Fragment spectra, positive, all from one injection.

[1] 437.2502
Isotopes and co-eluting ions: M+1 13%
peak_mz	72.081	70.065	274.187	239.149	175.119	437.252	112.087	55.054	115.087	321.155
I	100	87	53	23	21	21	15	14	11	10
Tentatively Val-Arg-Tyr, CC(C)C(N)C(=O)NC(CCCN=C(N)N)C(=O)NC(Cc1ccc(O)cc1)C(=O)O or a related isomer (C20H32N6O5, [M+H]+). Class: Polypeptides. Eluted at 12.0 min. Energy setting: 50.
Peak formulas, by exact mass: 437.252: C20H33N6O5+ (precursor); 321.155: C15H21N4O4+; 274.187: C11H24N5O3+; 239.149: C11H19N4O2+; 175.119: C6H15N4O2+; 115.087: C5H11N2O+; 112.087: C5H10N3+; 72.081: C4H10N+; 70.065: C4H8N+; 55.054: C4H7+
Candidates for C20H32N6O5 [M+H]+, with the chance of each: Val-Arg-Tyr, CC(C)C(N)C(=O)NC(CCCN=C(N)N)C(=O)NC(Cc1ccc(O)cc1)C(=O)O: 0.29; not listed: 0.71

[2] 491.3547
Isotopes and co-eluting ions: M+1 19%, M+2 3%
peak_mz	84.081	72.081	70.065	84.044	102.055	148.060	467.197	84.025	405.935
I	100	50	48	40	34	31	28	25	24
Likely formula C11H23N3O3 ([2M+H]+, ion C22H47N6O6+). Class: Carboxylic acids and derivatives. This ion alone may not settle the call. Eluted at 12.0 min. Energy setting: 50.
Peak formulas, by exact mass: 148.060: C5H10NO4+; 102.055: C4H8NO2+; 84.081: C5H10N+; 84.044: C4H6NO+; 72.081: C4H10N+; 70.065: C4H8N+

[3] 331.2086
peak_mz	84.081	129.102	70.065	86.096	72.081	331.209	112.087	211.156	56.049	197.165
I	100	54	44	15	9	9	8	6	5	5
Likely formula C13H26N6O4 ([M+H]+, ion C13H27N6O4+). The spectrum may be mixed. Eluted at 12.0 min. Energy setting: 50.
Peak formulas, by exact mass: 331.209: C13H27N6O4+ (precursor); 211.156: C10H19N4O+; 197.165: C11H21N2O+; 129.102: C6H13N2O+; 112.087: C5H10N3+; 86.096: C5H12N+; 84.081: C5H10N+; 72.081: C4H10N+; 70.065: C4H8N+; 56.049: C3H6N+
Candidates for C13H26N6O4 [M+H]+, with the chance of each: Arg-Val-Gly, CC(C)C(NC(=O)C(N)CCCN=C(N)N)C(=O)NCC(=O)O: 0.10; not listed: 0.90

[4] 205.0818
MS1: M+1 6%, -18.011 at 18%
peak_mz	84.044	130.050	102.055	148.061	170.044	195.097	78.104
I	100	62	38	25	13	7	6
Tentatively glycyl-glutamate, NCC(=O)NC(CCC(=O)O)C(=O)O or a related isomer (C7H12N2O5, [M+H]+). Class: Carboxylic acids and derivatives. Eluted at 12.0 min. Energy setting: 50.
Peak formulas, by exact mass: 170.044: C7H8NO4+; 148.061: C5H10NO4+; 130.050: C5H8NO3+; 102.055: C4H8NO2+; 84.044: C4H6NO+
Candidates for C7H12N2O5 [M+H]+, with the chance of each: glycyl-glutamate, NCC(=O)NC(CCC(=O)O)C(=O)O: 0.69; not listed: 0.31

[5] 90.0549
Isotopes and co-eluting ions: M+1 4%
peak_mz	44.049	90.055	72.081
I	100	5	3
Tentatively Alanine, CC(N)C(=O)O (C3H7NO2, [M+H]+). Class: Carboxylic acids and derivatives. Eluted at 12.0 min. Energy setting: 50.
Peak formulas, by exact mass: 90.055: C3H8NO2+ (precursor); 44.049: C2H6N+
Candidates for C3H7NO2 [M+H]+, with the chance of each: Alanine, CC(N)C(=O)O: 0.51; Sarcosine, CNCC(=O)O: 0.13; not listed: 0.36

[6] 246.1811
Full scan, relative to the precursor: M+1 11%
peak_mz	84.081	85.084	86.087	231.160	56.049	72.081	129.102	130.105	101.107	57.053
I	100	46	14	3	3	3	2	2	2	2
Tentatively Lysylvaline, CC(C)C(NC(=O)C(N)CCCCN)C(=O)O or a related isomer (C11H23N3O3, [M+H]+). Class: Carboxylic acids and derivatives. Eluted at 12.0 min. Energy setting: 50.
Peak formulas, by exact mass: 84.081: C5H10N+
Candidates for C11H23N3O3 [M+H]+, with the chance of each: Lysylvaline, CC(C)C(NC(=O)C(N)CCCCN)C(=O)O: 0.12; not listed: 0.88

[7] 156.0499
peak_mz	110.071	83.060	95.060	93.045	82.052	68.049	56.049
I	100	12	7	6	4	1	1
Formula: undetermined. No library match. The spectrum may be mixed. Eluted at 12.0 min. Energy setting: 50.

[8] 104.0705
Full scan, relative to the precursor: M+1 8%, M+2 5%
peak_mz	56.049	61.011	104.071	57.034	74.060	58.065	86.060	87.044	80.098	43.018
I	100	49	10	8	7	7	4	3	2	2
Likely formula C4H9NO2 ([M+H]+, ion C4H10NO2+). Eluted at 12.0 min. Energy setting: 50.
Peak formulas, by exact mass: 104.071: C4H10NO2+ (precursor); 74.060: C3H8NO+; 58.065: C3H8N+; 57.034: C3H5O+; 56.049: C3H6N+
Candidates for C4H9NO2 [M+H]+, with the chance of each: (3-aminooxetan-3-yl)methanol, NC1(CO)COC1: 0.11; not listed: 0.89

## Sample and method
Organism: Escherichia coli
Mass spectrometer: Thermo Orbitrap Exploris 240
Sample: material: culture supernatant; time: 4 h; strain: clinical isolate; dose: 4x MIC
Project: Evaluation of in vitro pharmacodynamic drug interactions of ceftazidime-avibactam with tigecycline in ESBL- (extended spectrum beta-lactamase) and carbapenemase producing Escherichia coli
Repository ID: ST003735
